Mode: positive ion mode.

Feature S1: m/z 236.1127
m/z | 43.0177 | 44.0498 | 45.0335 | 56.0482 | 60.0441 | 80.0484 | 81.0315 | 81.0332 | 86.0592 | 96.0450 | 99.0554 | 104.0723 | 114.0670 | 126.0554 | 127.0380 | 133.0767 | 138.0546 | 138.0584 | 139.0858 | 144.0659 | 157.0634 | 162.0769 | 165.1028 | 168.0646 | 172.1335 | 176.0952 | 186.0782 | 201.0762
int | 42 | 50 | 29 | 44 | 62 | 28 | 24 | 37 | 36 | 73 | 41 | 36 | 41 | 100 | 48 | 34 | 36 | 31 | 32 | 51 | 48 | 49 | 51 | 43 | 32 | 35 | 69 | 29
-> The ion is C9H18NO6+.

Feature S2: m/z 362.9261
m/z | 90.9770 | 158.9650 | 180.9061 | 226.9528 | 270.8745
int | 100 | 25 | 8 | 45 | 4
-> Reads as inorganic or metal-containing ion.

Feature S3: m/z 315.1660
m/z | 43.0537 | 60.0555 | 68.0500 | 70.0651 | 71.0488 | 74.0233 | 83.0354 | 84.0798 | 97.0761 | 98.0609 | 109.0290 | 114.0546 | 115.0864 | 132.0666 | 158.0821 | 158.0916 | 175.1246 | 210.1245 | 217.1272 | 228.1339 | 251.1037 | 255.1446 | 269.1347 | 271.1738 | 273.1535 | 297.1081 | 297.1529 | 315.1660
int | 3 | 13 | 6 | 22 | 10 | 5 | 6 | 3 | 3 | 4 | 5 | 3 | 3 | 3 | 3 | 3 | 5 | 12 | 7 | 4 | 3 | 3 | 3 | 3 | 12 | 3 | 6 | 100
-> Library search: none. No confident formula. Mass differences fit C2H4O2 to 255.1446. Fragments with one fitting formula: 115.0864 C5H11N2O+, 114.0546 C5H8NO2+, 97.0761 C5H9N2+, 74.0233 C2H4NO2+, 71.0488 C4H7O+, 70.0651 C4H8N+. Possible markers: 70.0651 (proline immonium).

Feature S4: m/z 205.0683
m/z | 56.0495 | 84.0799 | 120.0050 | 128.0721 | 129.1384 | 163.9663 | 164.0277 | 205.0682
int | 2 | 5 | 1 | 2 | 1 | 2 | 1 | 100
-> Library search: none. No confident formula. Fragments with one fitting formula: 56.0495 C3H6N+.

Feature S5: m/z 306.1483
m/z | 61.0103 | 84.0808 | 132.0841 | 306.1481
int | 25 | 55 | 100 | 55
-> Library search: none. Formula candidates: C12H24N3O4S+ (score 0.87, explains 76%). If right, neutral C12H23N3O4S, [M+H]+. If C12H24N3O4S+: peaks explained: 132.0841 C6H14NS+, 84.0808 C5H10N+, 61.0103 C2H5S+.

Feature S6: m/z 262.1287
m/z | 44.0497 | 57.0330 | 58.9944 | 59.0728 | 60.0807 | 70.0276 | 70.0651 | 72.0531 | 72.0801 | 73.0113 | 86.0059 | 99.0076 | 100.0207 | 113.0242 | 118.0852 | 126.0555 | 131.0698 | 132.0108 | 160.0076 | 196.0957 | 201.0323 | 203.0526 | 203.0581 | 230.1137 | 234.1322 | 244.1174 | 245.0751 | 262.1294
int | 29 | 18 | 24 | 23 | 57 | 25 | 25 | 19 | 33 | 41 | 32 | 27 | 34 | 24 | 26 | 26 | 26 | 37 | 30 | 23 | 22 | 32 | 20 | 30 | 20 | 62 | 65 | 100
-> Tentative composition C11H20NO6+.

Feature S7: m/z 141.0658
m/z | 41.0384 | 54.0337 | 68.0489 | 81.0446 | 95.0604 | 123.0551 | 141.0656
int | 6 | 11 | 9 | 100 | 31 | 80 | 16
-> Tentatively imidazole propionate, O=C(O)CCc1c[nH]cn1 (C6H8N2O2, [M+H]+).
Assigned peaks: 141.0656 = C6H9N2O2+ precursor; 123.0551 = C6H7N2O+ (H2O lost); 95.0604 = C5H7N2+ (CH2O2 lost); 81.0446 = C4H5N2+ (C2H4O2 lost); 68.0489 = C4H6N+ (C2H3NO2 lost); 54.0337 = C3H4N+ (C3H5NO2 lost); 41.0384 = C3H5+
Possible structures for C6H8N2O2 [M+H]+ (probability): imidazole propionate, O=C(O)CCc1c[nH]cn1: 53%; 2-(1,2-dihydropyrazin-2-yl)acetic acid, O=C(O)CC1C=NC=CN1: 5%; other: 42%

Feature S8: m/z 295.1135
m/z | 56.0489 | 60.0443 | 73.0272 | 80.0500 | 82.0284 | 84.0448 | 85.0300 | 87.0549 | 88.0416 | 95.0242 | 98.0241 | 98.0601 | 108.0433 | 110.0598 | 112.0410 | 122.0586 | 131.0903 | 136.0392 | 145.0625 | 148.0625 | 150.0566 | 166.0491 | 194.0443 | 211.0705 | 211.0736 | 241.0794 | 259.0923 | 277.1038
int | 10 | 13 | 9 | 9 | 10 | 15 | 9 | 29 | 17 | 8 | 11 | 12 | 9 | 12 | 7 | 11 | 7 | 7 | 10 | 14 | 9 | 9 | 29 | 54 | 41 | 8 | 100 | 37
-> Tentative composition C10H19N2O8+.
Assigned peaks: 277.1038 = C10H17N2O7+ (H2O lost); 259.0923 = C10H15N2O6+ (2 H2O lost); 211.0705 = C9H11N2O4+ (CH8O4 lost); 194.0443 = C9H8NO4+; 166.0491 = C8H8NO3+; 148.0625 = C8H8N2O+•; 136.0392 = C7H6NO2+; 110.0598 = C6H8NO+; 98.0601 = C5H8NO+; 98.0241 = C4H4NO2+; 95.0242 = C4H3N2O+; 87.0549 = C3H7N2O+; 84.0448 = C4H6NO+; 82.0284 = C4H4NO+; 80.0500 = C5H6N+; 60.0443 = C2H6NO+; 56.0489 = C3H6N+

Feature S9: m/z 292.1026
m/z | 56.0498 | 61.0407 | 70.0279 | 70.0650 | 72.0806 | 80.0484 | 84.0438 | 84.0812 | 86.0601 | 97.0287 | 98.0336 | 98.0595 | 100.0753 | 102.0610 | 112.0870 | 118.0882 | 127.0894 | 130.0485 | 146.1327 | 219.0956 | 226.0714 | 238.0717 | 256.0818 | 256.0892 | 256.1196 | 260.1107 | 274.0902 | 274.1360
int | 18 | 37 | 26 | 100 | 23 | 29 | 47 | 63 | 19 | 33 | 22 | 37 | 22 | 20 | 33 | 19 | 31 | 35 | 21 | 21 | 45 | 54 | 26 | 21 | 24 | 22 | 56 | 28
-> Likely formula C11H17NO8 ([M+H]+, ion C11H18NO8+).
Assigned peaks: 256.0818 = C11H14NO6+ (2 H2O lost); 238.0717 = C11H12NO5+ (3 H2O lost); 226.0714 = C10H12NO5+ (CH6O3 lost); 100.0753 = C5H10NO+; 98.0595 = C5H8NO+; 97.0287 = C5H5O2+; 86.0601 = C4H8NO+; 84.0812 = C5H10N+; 84.0438 = C4H6NO+; 72.0806 = C4H10N+; 70.0650 = C4H8N+; 70.0279 = C3H4NO+; 56.0498 = C3H6N+
Possible structures for C11H17NO8 [M+H]+ (probability): 5-N-Acetyl-2-deoxy-2,3-didehydro-neuraminic acid, CC(=O)NC1C(O)C=C(C(=O)O)OC1C(O)C(O)CO: 46%; other: 54%

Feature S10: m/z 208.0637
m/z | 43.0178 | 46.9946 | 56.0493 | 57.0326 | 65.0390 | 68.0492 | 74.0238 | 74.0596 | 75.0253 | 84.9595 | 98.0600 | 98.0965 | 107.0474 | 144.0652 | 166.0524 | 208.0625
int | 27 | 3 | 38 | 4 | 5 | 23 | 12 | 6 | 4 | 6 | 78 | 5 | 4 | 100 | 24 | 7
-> Tentatively N-Acetylmethionine sulfoxide, CC(=O)NC(CCS(C)=O)C(=O)O (C7H13NO4S, [M+H]+).
Assigned peaks: 208.0625 = C7H14NO4S+ precursor; 166.0524 = C5H12NO3S+ (C2H2O lost); 144.0652 = C6H10NO3+ (CH4OS lost); 98.0965 = C6H12N+; 98.0600 = C5H8NO+; 74.0596 = C3H8NO+; 74.0238 = C2H4NO2+; 68.0492 = C4H6N+; 65.0390 = C5H5+; 57.0326 = C3H5O+; 56.0493 = C3H6N+; 43.0178 = C2H3O+
Possible structures for C7H13NO4S [M+H]+ (probability): N-Acetylmethionine sulfoxide, CC(=O)NC(CCS(C)=O)C(=O)O: 54%; other: 46%

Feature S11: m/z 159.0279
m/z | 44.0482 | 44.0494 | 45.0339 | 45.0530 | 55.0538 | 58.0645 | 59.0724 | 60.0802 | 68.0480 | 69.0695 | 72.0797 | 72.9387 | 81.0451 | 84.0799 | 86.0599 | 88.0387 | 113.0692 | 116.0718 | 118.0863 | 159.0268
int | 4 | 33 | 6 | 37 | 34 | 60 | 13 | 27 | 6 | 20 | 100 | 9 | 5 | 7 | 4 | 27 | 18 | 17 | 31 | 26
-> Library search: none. No confident formula. Fragments with one fitting formula: 55.0538 C4H7+, 45.0339 C2H5O+.

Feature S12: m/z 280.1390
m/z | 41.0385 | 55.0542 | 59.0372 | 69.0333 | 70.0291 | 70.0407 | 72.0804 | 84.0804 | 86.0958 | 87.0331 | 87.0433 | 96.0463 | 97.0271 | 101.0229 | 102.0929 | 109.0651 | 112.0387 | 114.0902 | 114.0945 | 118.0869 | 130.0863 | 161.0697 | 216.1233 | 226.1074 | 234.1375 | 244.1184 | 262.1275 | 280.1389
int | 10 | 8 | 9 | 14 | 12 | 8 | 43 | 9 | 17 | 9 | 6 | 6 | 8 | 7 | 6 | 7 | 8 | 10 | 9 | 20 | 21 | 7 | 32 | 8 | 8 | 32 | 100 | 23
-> Likely formula C11H21NO7 ([M+H]+, ion C11H22NO7+).
Assigned peaks: 280.1389 = C11H22NO7+ precursor; 244.1184 = C11H18NO5+ (2 H2O lost); 226.1074 = C11H16NO4+ (3 H2O lost); 216.1233 = C10H18NO4+ (CH2O2 + H2O lost); 130.0863 = C6H12NO2+; 118.0869 = C5H12NO2+; 112.0387 = C5H6NO2+; 109.0651 = C7H9O+; 101.0229 = C4H5O3+; 87.0433 = C4H7O2+; 86.0958 = C5H12N+; 84.0804 = C5H10N+; 72.0804 = C4H10N+; 70.0291 = C3H4NO+; 69.0333 = C4H5O+; 55.0542 = C4H7+; 41.0385 = C3H5+
Possible structures for C11H21NO7 [M+H]+ (probability): N-(1-deoxy-fructopyranos-1-yl)-valine betaine, CC(C)C(NCC1(O)OCC(O)C(O)C1O)C(=O)O: 24%; N-(1-Deoxy-1-fructosyl)valine, CC(C)C(NCC1(O)OC(CO)C(O)C1O)C(=O)O: 14%; CC(C)C(NCC(=O)C(O)C(O)C(O)CO)C(=O)O: 7%; CC(C)C(N)C(=O)OCC1(O)OC(CO)C(O)C1O: 7%; CC(C)C(N)C(=O)OCC(=O)C(O)C(O)C(O)CO: 4%; other: 44%

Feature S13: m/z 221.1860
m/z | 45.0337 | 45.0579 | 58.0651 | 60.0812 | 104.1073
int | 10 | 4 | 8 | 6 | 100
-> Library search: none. Formula candidates: C10H25N2O3+ (score 0.88, explains 91%). If C10H25N2O3+: peaks explained: 104.1073 C5H14NO+, 60.0812 C3H10N+, 58.0651 C3H8N+, 45.0337 C2H5O+.

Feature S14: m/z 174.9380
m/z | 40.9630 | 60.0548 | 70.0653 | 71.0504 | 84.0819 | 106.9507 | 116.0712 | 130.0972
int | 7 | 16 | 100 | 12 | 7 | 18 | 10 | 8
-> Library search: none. No confident formula.

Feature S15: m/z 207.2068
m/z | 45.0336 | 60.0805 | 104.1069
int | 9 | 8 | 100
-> Tentative composition C10H27N2O2+.
Assigned peaks: 104.1069 = C5H14NO+; 60.0805 = C3H10N+; 45.0336 = C2H5O+
